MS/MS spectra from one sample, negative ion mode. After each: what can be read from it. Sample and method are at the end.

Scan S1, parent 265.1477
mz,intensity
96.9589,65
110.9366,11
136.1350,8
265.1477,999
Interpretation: Composition C12H25O4S-; not identified further. This scan alone may not settle the call. Elutes at 10.7 min. Energy setting: 25.

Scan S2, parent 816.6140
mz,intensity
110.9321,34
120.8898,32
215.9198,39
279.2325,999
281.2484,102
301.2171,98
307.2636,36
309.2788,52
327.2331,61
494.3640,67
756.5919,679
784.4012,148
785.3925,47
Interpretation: Ion C45H87NO9P-, likely [M+HCOO]- of C44H86NO7P; structure open. Likely class: Glycerophospholipids. This scan alone may not settle the call. Elutes at 10.8 min. Energy setting: 25.
Assigned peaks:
279.2325 C18H31O2-
281.2484 C18H33O2-
301.2171 C20H29O2-
309.2788 C20H37O2-
327.2331 C22H31O2-
756.5919 C43H83NO7P- (loss of C2H4O2)

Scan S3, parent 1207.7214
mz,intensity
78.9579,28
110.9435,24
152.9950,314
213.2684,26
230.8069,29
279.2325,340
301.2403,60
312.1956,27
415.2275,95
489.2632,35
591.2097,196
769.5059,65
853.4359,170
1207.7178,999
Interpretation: Tentative composition C63H110NaO16P2-. This ion alone may not settle the call. Elutes at 10.9 min. Energy setting: 25.
Assigned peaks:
279.2325 C18H31O2-
415.2275 C28H31O3-
1207.7178 precursor

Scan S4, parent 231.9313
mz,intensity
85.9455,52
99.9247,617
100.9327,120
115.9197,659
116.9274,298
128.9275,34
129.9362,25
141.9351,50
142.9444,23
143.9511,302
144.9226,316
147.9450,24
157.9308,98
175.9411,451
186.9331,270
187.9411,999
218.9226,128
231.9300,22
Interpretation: Likely inorganic or metal-containing ion. Elutes at 11.0 min. Energy setting: 25.

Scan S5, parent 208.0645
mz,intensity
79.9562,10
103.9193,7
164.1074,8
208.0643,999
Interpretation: Tentative composition C7H14NO4S-. This scan alone may not settle the call. Elutes at 11.1 min. Energy setting: 25.

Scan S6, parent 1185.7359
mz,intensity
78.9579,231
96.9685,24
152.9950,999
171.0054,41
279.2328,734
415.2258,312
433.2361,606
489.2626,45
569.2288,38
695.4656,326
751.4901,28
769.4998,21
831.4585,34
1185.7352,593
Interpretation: Ion C63H111O16P2-, likely [M-H]- of C63H112O16P2; structure open. Likely class: Glycerophospholipids. Elutes at 11.1 min. Energy setting: 25.
Chance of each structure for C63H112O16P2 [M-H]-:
CCCCCC=CCC=CCCCCCCCC(=O)OCC(O)COP(=O)(O)OCC(O)COP(=O)(O)OCC(COC(=O)CCCCCCCC=CCC=CCCCCC)OC(=O)CCCCCCCC=CCC=CCCCCC (0.43)
1,2,2'-trilinoleoyl-,1'-monolysocardiolipin, CCCCCC=CCC=CCCCCCCCC(=O)OCC(COP(=O)(O)OCC(O)COP(=O)(O)OCC(CO)OC(=O)CCCCCCCC=CCC=CCCCCC)OC(=O)CCCCCCCC=CCC=CCCCCC (0.15)
none of these (0.42)
Assigned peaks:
152.9950 C3H6O5P-
171.0054 C3H8O6P-
279.2328 C18H31O2-
415.2258 C21H36O6P-
433.2361 C21H38O7P-
489.2626 C24H42O8P-
695.4656 C39H68O8P-
1185.7352 precursor

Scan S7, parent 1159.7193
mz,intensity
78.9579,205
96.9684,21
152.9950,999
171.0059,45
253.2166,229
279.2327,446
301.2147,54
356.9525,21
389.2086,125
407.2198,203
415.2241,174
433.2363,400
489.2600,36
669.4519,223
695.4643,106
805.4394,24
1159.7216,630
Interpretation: Ion C61H109O16P2-, likely [M-H]- of C61H110O16P2; structure open. Likely class: Glycerophospholipids. Elutes at 10.9 min. Energy setting: 25.
Chance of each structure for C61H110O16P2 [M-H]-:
CCCCCC=CCC=CCCCCCCCC(=O)OCC(COP(=O)(O)OCC(O)COP(=O)(O)OCC(O)COC(=O)CCCCCCCC=CCCCCCC)OC(=O)CCCCCCCC=CCC=CCCCCC (0.09)
CCCCCC=CCC=CCCCCCCCC(=O)OCC(O)COP(=O)(O)OCC(O)COP(=O)(O)OCC(COC(=O)CCCCCCCC=CCCCCCC)OC(=O)CCCCCCCC=CCC=CCCCCC (0.06)
CCCCCC=CCC=CCCCCCCCC(=O)OCC(O)COP(=O)(O)OCC(O)COP(=O)(O)OCC(COC(=O)CCCCCCCC=CCC=CCCCCC)OC(=O)CCCCCCCC=CCCCCCC (0.04)
none of these (0.81)
Assigned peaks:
152.9950 C3H6O5P-
171.0059 C3H8O6P-
253.2166 C16H29O2-
279.2327 C18H31O2-
389.2086 C19H34O6P-
407.2198 C19H36O7P-
415.2241 C21H36O6P-
433.2363 C21H38O7P-
1159.7216 precursor

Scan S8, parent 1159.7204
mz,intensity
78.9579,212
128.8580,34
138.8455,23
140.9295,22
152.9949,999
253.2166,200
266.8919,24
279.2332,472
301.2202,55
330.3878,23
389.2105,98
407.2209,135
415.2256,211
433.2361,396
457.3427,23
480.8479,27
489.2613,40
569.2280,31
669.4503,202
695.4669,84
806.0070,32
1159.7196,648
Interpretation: Ion C61H109O16P2-, likely [M-H]- of C61H110O16P2; structure open. Likely class: Glycerophospholipids. Elutes at 11.0 min. Energy setting: 25.
Chance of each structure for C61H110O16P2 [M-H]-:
CCCCCC=CCC=CCCCCCCCC(=O)OCC(COP(=O)(O)OCC(O)COP(=O)(O)OCC(O)COC(=O)CCCCCCCC=CCCCCCC)OC(=O)CCCCCCCC=CCC=CCCCCC (0.09)
CCCCCC=CCC=CCCCCCCCC(=O)OCC(O)COP(=O)(O)OCC(O)COP(=O)(O)OCC(COC(=O)CCCCCCCC=CCCCCCC)OC(=O)CCCCCCCC=CCC=CCCCCC (0.06)
CCCCCC=CCC=CCCCCCCCC(=O)OCC(O)COP(=O)(O)OCC(O)COP(=O)(O)OCC(COC(=O)CCCCCCCC=CCC=CCCCCC)OC(=O)CCCCCCCC=CCCCCCC (0.04)
none of these (0.81)
Assigned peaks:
152.9949 C3H6O5P-
253.2166 C16H29O2-
279.2332 C18H31O2-
389.2105 C19H34O6P-
407.2209 C19H36O7P-
415.2256 C21H36O6P-
433.2361 C21H38O7P-
489.2613 C24H42O8P-
669.4503 C37H66O8P-
695.4669 C39H68O8P-
1159.7196 precursor

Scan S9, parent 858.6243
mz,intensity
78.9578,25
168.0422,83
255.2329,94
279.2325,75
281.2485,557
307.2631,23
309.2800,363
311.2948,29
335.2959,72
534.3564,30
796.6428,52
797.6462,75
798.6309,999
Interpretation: Composition C47H89NO10P-; not identified further. Elutes at 10.9 min. Energy setting: 25.

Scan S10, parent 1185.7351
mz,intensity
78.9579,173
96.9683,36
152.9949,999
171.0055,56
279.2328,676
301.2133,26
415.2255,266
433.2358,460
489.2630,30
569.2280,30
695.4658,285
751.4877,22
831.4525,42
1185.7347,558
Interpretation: Ion C63H111O16P2-, likely [M-H]- of C63H112O16P2; structure open. Likely class: Glycerophospholipids. Elutes at 10.6 min. Energy setting: 25.
Chance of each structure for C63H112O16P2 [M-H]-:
CCCCCC=CCC=CCCCCCCCC(=O)OCC(O)COP(=O)(O)OCC(O)COP(=O)(O)OCC(COC(=O)CCCCCCCC=CCC=CCCCCC)OC(=O)CCCCCCCC=CCC=CCCCCC (0.43)
1,2,2'-trilinoleoyl-,1'-monolysocardiolipin, CCCCCC=CCC=CCCCCCCCC(=O)OCC(COP(=O)(O)OCC(O)COP(=O)(O)OCC(CO)OC(=O)CCCCCCCC=CCC=CCCCCC)OC(=O)CCCCCCCC=CCC=CCCCCC (0.15)
none of these (0.42)
Assigned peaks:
152.9949 C3H6O5P-
171.0055 C3H8O6P-
279.2328 C18H31O2-
415.2255 C21H36O6P-
433.2358 C21H38O7P-
695.4658 C39H68O8P-
1185.7347 precursor

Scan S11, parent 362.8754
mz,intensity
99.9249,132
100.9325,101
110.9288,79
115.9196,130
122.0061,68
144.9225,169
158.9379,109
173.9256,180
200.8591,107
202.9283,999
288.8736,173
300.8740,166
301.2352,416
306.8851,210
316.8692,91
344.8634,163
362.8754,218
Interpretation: Likely inorganic or metal-containing ion. Elutes at 10.9 min. Energy setting: 25.

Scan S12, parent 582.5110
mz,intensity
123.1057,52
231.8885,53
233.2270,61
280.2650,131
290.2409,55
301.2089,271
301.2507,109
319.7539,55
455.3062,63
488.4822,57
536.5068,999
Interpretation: Composition C35H68NO5-; not identified further. Elutes at 10.7 min. Energy setting: 25.

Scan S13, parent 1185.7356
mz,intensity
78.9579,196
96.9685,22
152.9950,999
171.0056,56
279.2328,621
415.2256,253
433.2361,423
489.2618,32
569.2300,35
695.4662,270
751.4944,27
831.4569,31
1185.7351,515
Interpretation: Ion C63H111O16P2-, likely [M-H]- of C63H112O16P2; structure open. Likely class: Glycerophospholipids. Elutes at 10.8 min. Energy setting: 25.
Chance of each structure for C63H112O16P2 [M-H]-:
CCCCCC=CCC=CCCCCCCCC(=O)OCC(O)COP(=O)(O)OCC(O)COP(=O)(O)OCC(COC(=O)CCCCCCCC=CCC=CCCCCC)OC(=O)CCCCCCCC=CCC=CCCCCC (0.43)
1,2,2'-trilinoleoyl-,1'-monolysocardiolipin, CCCCCC=CCC=CCCCCCCCC(=O)OCC(COP(=O)(O)OCC(O)COP(=O)(O)OCC(CO)OC(=O)CCCCCCCC=CCC=CCCCCC)OC(=O)CCCCCCCC=CCC=CCCCCC (0.15)
none of these (0.42)
Assigned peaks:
152.9950 C3H6O5P-
171.0056 C3H8O6P-
279.2328 C18H31O2-
415.2256 C21H36O6P-
433.2361 C21H38O7P-
695.4662 C39H68O8P-
1185.7351 precursor

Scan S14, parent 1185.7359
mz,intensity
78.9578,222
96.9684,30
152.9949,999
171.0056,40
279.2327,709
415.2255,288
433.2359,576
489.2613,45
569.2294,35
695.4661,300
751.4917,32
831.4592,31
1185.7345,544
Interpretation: Ion C63H111O16P2-, likely [M-H]- of C63H112O16P2; structure open. Likely class: Glycerophospholipids. Elutes at 10.9 min. Energy setting: 25.
Chance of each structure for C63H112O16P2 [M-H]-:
CCCCCC=CCC=CCCCCCCCC(=O)OCC(O)COP(=O)(O)OCC(O)COP(=O)(O)OCC(COC(=O)CCCCCCCC=CCC=CCCCCC)OC(=O)CCCCCCCC=CCC=CCCCCC (0.43)
1,2,2'-trilinoleoyl-,1'-monolysocardiolipin, CCCCCC=CCC=CCCCCCCCC(=O)OCC(COP(=O)(O)OCC(O)COP(=O)(O)OCC(CO)OC(=O)CCCCCCCC=CCC=CCCCCC)OC(=O)CCCCCCCC=CCC=CCCCCC (0.15)
none of these (0.42)
Assigned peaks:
152.9949 C3H6O5P-
279.2327 C18H31O2-
415.2255 C21H36O6P-
433.2359 C21H38O7P-
489.2613 C24H42O8P-
695.4661 C39H68O8P-
1185.7345 precursor

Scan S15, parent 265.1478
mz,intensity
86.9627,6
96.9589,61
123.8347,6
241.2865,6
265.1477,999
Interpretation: Tentative composition C12H25O4S-. Elutes at 10.9 min. Energy setting: 25.

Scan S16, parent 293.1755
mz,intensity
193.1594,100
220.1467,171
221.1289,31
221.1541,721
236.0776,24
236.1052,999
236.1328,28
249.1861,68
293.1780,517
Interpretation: Candidate ion formulas, none certain: C17H25O4- 0.85. Under C17H25O4-: fragments: 249.1861 C16H25O2-, 221.1541 C14H21O2-, 193.1594 C13H21O-. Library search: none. Elutes at 10.9 min. Energy setting: 25.

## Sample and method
Mass spectrometer: Thermo Q Exactive Plus Orbitrap
Run type: pooled QC
Method: negative mode, reversed phase C18
Sample: chromatography: Reversed phase; ACQUITY UPLC CSH C18 (100 x 2.1mm,1.7um); material: Liver
Dataset: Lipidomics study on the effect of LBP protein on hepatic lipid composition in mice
